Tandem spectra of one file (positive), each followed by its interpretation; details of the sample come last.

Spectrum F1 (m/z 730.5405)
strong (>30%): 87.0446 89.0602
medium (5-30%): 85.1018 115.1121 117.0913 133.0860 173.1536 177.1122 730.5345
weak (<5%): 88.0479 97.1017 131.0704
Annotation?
By mass alone: 117.0913 C6H13O2+, 115.1121 C7H15O+, 89.0602 C4H9O2+, 87.0446 C4H7O2+, 85.1018 C6H13+. Commonly read as 89.0602 (polyethylene glycol unit), though other structures fit. Formula candidates: C40H77NO8P+ 0.39. RT 5.7 min.

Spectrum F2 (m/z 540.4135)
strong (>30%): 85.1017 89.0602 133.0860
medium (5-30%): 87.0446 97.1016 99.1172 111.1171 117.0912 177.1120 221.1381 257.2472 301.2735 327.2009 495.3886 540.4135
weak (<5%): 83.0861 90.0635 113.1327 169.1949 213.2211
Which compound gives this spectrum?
By mass alone: 111.1171 C8H15+, 99.1172 C7H15+, 97.1016 C7H13+, 89.0602 C4H9O2+, 87.0446 C4H7O2+, 85.1017 C6H13+. Commonly read as 89.0602 (polyethylene glycol unit), though other structures fit. RT 5.7 min.

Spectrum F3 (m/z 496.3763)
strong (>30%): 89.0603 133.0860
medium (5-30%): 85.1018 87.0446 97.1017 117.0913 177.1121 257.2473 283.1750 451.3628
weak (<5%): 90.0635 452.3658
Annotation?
By mass alone: 117.0913 C6H13O2+, 97.1017 C7H13+, 89.0603 C4H9O2+, 87.0446 C4H7O2+, 85.1018 C6H13+. Commonly read as 89.0603 (polyethylene glycol unit), though other structures fit. Formula candidates: C25H55NO6P+ 0.45. RT 5.7 min.

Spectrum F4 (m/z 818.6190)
strong (>30%): 85.1017 [C6H13+] 89.0602 [C4H9O2+] 117.0912 [C6H13O2+]
medium (5-30%): 87.0446 [C4H7O2+] 97.1016 [C7H13+] 99.1173 [C7H15+] 111.1172 [C8H15+] 133.0860 [C6H13O3+] 161.1171 [C8H17O3+] 177.1121 [C8H17O4+] 257.2473 [C16H33O2+] 301.2735 [C18H37O3+]
weak (<5%): 83.0861 [C6H11+] 90.0635 169.1950 [C12H25+]
Identity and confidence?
Likely formula C41H84O14 ([M+NH4]+, ion C41H88NO14+). Class: Organooxygen compounds. RT 5.7 min.
Candidates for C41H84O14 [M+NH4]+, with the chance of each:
- 0.21 CCCCCCCCCCOCC(C)OCC(C)OCC(C)OCC(C)OCC(C)OCCOCCOCCOCCOCCOCCOCCOCCO (in silico)
- 0.79 other

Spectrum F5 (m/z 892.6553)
strong (>30%): 89.0602 [C4H9O2+] 133.0860 [C6H13O3+]
medium (5-30%): 85.1017 [C6H13+] 87.0446 [C4H7O2+] 117.0913 [C6H13O2+] 177.1121 [C8H17O4+]
weak (<5%): 90.0635 97.1016 [C7H13+] 131.0704 [C6H11O3+] 285.2785 [C18H37O2+]
What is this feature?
Tentatively CCCCCCCCCCCCCCOCCOCCOCCOCCOCCOCCOCCOCCOCCOCCOCCOCCOCCOCCOCCO or a related isomer (C44H90O16, [M+NH4]+). RT 5.7 min.
Candidates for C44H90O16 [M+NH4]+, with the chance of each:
- 0.33 CCCCCCCCCCCCCCOCCOCCOCCOCCOCCOCCOCCOCCOCCOCCOCCOCCOCCOCCOCCO
- 0.67 other

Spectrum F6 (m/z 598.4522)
strong (>30%): 87.0446 [C4H7O2+] 89.0602 [C4H9O2+]
medium (5-30%): 85.1017 [C6H13+] 91.0579 133.0860 [C6H13O3+] 177.1121 [C8H17O4+] 285.0094 355.0695 598.4517 [C30H64NO10+ (precursor)]
weak (<5%): 88.0479 117.0912 [C6H13O2+]
What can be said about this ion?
Tentatively CCCCCCCCCCCCOCCOCCOCCOCCOCCOCCOCCOCCOC(C)=O or a related isomer (C30H60O10, [M+NH4]+). RT 5.7 min.
Candidates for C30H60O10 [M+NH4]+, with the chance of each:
- 0.52 CCCCCCCCCCCCOCCOCCOCCOCCOCCOCCOCCOCCOC(C)=O
- 0.03 CCCCCCCCCCCCOC=COCCOCCOCCOCCOCCOCCOCCOCCO (in silico)
- 0.45 other

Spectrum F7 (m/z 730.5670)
strong (>30%): 85.1017 [C6H13+] 89.0602 [C4H9O2+]
medium (5-30%): 87.0446 [C4H7O2+] 97.1016 [C7H13+] 99.1172 [C7H15+] 111.1171 [C8H15+] 117.0912 [C6H13O2+] 133.0860 [C6H13O3+] 161.1172 [C8H17O3+] 169.1951 [C12H25+] 177.1120 [C8H17O4+] 257.2473 [C16H33O2+] 301.2735 [C18H37O3+]
weak (<5%): 83.0861 [C6H11+] 90.0634 113.1328 [C8H17+] 131.1067 [C7H15O2+] 213.2213 [C14H29O+]
Identity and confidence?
Tentatively CCCCCCCCCCCCCCCOCCOCCOCCOCCOCCOCCOCCOCCOCCOCCOCCO or a related isomer (C37H76O12, [M+NH4]+). RT 5.7 min.
Candidates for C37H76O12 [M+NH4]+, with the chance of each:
- 0.41 CCCCCCCCCCCCCCCOCCOCCOCCOCCOCCOCCOCCOCCOCCOCCOCCO
- 0.59 other

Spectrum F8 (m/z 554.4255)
strong (>30%): 87.0446 [C4H7O2+]
medium (5-30%): 85.1018 [C6H13+] 89.0602 [C4H9O2+] 133.0860 [C6H13O3+] 355.0699
weak (<5%): 88.0479 91.0579 177.1121 [C8H17O4+] 285.0095 554.4255 [C28H60NO9+ (precursor)]
Best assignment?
Likely formula C28H56O9 ([M+NH4]+, ion C28H60NO9+). RT 5.7 min.
Candidates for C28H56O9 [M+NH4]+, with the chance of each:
- 0.38 CCCCCCCCCCCCOCCOCCOCCOCCOCCOCCOCCOC(C)=O
- 0.62 other

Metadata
Listed for the study as a whole: Homo sapiens, environmental samples
Acquired on: Orbitrap (Q-Exactive)
Preparation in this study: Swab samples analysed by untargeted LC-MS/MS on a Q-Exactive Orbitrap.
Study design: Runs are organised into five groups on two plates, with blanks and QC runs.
Sample metadata: material: swab
